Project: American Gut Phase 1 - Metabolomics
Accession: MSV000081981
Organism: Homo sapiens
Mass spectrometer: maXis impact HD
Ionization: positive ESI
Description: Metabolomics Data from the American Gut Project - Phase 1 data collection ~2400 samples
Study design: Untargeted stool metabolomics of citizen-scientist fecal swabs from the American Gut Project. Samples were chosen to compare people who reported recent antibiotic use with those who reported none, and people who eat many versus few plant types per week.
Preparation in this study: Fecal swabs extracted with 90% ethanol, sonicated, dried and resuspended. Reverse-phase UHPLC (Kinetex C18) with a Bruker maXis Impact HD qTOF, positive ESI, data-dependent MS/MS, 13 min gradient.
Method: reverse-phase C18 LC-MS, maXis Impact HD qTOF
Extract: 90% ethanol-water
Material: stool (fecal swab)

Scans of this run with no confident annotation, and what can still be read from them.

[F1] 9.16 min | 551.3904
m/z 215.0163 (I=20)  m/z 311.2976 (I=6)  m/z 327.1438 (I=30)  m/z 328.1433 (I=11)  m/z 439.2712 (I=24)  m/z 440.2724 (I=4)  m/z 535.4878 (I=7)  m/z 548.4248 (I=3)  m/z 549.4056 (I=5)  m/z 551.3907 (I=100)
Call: Tentative composition C30H56NaO7+. This scan alone may not settle the call.

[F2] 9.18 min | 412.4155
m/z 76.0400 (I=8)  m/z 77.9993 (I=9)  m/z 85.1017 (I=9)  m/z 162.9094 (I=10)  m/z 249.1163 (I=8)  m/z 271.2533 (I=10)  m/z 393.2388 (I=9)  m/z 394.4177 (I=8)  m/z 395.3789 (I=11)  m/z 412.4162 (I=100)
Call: Tentative composition C26H54NO2+.

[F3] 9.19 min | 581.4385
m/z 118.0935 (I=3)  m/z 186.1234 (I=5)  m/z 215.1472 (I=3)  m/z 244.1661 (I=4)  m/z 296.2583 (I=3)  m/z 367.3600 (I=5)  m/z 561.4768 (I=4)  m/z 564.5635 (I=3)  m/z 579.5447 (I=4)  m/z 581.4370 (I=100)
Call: Tentative composition C32H62NaO7+. Another ion of the same compound would help confirm this.

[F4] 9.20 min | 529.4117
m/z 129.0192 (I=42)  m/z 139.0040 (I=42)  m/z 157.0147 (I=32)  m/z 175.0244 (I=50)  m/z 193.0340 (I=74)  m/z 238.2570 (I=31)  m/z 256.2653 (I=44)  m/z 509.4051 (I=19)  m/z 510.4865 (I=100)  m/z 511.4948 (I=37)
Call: Losses from the precursor: HF to 509.4051.

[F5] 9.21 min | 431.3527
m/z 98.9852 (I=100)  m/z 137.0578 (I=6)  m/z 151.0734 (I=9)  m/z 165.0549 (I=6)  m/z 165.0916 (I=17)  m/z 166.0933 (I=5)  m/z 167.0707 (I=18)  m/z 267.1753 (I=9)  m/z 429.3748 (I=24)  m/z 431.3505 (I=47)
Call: Tentative composition C28H47O3+. This scan alone may not settle the call. Much of the strong signal is not assigned to this ion.

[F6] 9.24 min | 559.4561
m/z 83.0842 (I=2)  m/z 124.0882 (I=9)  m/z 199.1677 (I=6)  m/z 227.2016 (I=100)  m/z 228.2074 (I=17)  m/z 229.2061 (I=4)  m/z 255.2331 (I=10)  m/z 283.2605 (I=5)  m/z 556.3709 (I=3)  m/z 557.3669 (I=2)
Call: The ion is C32H63O7+. This scan alone may not settle the call.

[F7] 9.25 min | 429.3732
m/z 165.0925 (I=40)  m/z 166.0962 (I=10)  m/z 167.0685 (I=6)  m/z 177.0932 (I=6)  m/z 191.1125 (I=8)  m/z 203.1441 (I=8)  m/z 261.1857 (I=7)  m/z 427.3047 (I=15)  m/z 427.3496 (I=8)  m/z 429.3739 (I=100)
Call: The ion is C29H49O2+.

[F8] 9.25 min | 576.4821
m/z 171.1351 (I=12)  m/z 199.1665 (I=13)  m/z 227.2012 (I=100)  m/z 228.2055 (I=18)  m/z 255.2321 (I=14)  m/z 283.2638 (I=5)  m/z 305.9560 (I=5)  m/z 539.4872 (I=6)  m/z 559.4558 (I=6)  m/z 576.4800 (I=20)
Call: Tentative composition C32H66NO7+. Estimated probability 0.59.
Peak formulas, by exact mass: 576.4800 C32H66NO7+ precursor | 559.4558 C32H63O7+ | 283.2638 C18H35O2+ | 255.2321 C16H31O2+ | 227.2012 C14H27O2+

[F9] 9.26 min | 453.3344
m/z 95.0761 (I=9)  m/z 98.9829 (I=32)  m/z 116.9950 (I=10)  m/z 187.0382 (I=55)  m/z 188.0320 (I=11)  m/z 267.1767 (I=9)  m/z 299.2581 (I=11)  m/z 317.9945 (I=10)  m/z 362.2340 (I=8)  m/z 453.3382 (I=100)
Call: The ion is C30H45O3+. This scan alone may not settle the call.

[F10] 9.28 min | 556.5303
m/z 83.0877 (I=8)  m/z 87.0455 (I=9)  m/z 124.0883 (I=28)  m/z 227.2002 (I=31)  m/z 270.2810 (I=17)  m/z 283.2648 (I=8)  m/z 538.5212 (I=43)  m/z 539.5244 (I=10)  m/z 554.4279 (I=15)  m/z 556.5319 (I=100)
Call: A weak lead: Cer 34:0;O3, C34H69NO4, [M+H]+.

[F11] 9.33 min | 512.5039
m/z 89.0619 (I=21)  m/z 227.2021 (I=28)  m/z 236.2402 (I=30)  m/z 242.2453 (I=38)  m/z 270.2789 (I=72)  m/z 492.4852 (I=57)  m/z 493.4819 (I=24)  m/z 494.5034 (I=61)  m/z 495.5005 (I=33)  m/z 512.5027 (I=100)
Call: Tentative composition C32H66NO3+.

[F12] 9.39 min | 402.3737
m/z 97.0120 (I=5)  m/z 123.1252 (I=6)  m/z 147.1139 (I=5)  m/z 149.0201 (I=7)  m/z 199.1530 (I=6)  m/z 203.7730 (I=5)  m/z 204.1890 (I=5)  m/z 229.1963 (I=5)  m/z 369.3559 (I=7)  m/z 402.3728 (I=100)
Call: Tentative composition C27H48NO+. This scan alone may not settle the call.

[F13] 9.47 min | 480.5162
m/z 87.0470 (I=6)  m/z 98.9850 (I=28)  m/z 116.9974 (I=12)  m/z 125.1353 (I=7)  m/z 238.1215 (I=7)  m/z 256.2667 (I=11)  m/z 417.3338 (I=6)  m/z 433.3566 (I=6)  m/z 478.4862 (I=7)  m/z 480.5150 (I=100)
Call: Tentative composition C32H66NO+. This scan alone may not settle the call.

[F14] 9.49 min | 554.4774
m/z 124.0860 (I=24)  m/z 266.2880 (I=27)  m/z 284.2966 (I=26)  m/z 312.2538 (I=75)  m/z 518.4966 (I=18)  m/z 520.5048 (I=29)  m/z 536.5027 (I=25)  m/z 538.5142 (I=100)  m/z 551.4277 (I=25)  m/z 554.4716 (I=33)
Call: Tentative composition C33H64NO5+. Much of the strong signal is not assigned to this ion.

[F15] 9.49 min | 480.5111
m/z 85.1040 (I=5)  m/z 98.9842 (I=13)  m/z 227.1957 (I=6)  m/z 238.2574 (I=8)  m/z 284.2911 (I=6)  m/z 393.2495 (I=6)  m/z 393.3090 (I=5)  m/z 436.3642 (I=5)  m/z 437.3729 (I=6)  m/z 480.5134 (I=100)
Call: Tentative composition C32H66NO+. This scan alone may not settle the call.

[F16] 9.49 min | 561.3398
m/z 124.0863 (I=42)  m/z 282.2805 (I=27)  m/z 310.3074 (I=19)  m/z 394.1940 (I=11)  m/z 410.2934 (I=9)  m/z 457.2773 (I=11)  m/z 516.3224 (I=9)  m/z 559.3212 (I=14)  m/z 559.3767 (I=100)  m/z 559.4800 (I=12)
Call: By mass alone: 124.0863 C6H10N3+.

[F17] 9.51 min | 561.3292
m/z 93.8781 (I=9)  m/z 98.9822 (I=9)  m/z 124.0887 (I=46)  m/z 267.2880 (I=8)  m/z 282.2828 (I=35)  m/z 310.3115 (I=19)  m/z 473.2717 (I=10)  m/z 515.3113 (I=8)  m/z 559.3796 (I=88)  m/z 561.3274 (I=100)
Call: Unknown.

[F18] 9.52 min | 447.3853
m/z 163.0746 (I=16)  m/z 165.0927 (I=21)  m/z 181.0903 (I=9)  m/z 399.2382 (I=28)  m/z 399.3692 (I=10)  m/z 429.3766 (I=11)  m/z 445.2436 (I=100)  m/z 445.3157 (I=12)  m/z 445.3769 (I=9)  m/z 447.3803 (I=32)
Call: The ion is C29H51O3+. This scan alone may not settle the call. Much of the strong signal is not assigned to this ion.

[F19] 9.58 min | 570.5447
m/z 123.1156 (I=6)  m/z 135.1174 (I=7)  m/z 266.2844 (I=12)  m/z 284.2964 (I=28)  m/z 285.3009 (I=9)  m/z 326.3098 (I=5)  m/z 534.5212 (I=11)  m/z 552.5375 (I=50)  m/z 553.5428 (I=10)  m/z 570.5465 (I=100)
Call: Tentative composition C35H72NO4+.

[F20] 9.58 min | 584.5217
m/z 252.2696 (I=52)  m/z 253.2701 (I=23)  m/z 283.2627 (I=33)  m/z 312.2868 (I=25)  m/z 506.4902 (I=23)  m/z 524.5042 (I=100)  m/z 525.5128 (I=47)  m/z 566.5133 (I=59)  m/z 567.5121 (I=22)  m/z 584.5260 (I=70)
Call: The ion is C35H70NO5+. This scan alone may not settle the call. Estimated probability 0.92.
Peak formulas, by exact mass: 584.5260 C35H70NO5+ precursor | 566.5133 C35H68NO4+ | 524.5042 C33H66NO3+ | 506.4902 C33H64NO2+ | 283.2627 C18H35O2+ | 252.2696 C17H34N+

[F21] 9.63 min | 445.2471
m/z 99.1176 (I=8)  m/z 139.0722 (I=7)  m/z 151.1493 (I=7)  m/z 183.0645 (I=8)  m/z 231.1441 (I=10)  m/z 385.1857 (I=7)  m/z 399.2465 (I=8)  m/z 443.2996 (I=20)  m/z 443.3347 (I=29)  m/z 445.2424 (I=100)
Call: By mass alone: 99.1176 C7H15+.

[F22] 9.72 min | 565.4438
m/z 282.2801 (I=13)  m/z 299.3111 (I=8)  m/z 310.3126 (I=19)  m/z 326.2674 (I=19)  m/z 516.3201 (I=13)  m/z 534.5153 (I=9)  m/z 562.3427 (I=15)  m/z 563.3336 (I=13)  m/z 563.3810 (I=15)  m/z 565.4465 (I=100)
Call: Tentative composition C32H62NaO6+. Another ion of the same compound would help confirm this.

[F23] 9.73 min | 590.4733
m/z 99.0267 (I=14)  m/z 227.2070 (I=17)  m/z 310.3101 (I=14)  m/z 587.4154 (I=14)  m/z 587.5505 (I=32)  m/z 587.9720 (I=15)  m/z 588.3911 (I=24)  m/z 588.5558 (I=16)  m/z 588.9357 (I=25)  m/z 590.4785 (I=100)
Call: Tentative composition C34H65NNaO5+. Another ion of the same compound would help confirm this.

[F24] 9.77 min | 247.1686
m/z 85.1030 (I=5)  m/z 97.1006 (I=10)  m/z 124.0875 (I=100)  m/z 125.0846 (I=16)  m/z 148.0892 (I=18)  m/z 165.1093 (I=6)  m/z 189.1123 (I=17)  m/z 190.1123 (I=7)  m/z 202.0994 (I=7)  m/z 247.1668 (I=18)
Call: The ion is C16H23O2+. This scan alone may not settle the call. Estimated probability 0.94.
Peak formulas, by exact mass: 247.1668 C16H23O2+ precursor | 97.1006 C7H13+

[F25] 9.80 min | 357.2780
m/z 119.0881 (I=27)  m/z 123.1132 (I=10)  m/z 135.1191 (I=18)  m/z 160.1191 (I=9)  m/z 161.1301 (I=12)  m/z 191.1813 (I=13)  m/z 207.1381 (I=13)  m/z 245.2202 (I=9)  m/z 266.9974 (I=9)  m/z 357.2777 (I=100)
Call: The ion is C24H37O2+. This scan alone may not settle the call.

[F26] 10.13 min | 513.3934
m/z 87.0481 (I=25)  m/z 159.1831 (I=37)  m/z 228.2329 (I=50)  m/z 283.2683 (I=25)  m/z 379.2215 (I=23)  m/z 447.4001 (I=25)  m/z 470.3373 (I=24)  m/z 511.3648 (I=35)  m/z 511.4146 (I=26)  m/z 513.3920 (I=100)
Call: Tentative composition C33H53O4+. This scan alone may not settle the call. Much of the strong signal is not assigned to this ion.

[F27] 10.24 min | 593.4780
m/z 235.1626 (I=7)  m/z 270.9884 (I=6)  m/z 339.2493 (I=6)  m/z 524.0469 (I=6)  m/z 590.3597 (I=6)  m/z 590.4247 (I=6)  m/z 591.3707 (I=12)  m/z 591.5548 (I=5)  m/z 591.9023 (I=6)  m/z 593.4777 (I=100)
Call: Tentative composition C36H65O6+. This scan alone may not settle the call.

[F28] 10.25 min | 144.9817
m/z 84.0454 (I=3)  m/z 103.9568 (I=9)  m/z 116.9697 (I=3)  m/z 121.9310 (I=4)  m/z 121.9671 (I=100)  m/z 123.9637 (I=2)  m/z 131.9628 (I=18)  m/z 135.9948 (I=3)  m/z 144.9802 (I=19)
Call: Likely inorganic or metal-containing ion. Estimated probability 0.80.

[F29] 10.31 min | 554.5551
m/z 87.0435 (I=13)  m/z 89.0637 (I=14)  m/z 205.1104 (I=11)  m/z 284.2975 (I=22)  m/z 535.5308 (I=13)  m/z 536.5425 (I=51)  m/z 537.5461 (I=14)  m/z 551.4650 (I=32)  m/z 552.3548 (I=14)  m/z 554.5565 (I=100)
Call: Losses from the precursor: H2O to 536.5425. By mass alone: 87.0435 C4H7O2+.

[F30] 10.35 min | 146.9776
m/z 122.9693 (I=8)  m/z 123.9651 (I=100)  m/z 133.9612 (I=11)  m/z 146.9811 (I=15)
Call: Likely inorganic or metal-containing ion. Estimated probability 0.80.

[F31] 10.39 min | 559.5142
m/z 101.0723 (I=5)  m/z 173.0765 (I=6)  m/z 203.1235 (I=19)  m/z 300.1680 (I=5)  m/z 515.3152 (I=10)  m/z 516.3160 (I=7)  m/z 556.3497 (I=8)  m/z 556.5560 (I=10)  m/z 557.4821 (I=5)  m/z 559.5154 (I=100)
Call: Tentative composition C34H68N2NaO2+. Another ion of the same compound would help confirm this.

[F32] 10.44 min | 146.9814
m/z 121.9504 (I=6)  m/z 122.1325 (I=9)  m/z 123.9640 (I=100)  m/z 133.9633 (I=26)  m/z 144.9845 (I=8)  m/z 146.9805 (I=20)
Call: Likely inorganic or metal-containing ion. Estimated probability 0.65.

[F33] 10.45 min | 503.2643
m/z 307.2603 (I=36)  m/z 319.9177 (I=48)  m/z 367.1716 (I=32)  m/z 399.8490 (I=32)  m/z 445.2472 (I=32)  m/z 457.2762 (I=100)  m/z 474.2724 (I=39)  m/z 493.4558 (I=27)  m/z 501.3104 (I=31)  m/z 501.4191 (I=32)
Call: Tentative composition C26H40NaO8+. This scan alone may not settle the call.

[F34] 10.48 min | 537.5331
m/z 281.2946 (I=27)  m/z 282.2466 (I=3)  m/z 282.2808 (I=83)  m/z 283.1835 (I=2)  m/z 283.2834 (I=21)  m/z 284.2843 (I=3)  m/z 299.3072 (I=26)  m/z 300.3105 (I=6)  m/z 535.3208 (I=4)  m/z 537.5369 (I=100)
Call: The ion is C34H69N2O2+. This scan alone may not settle the call.
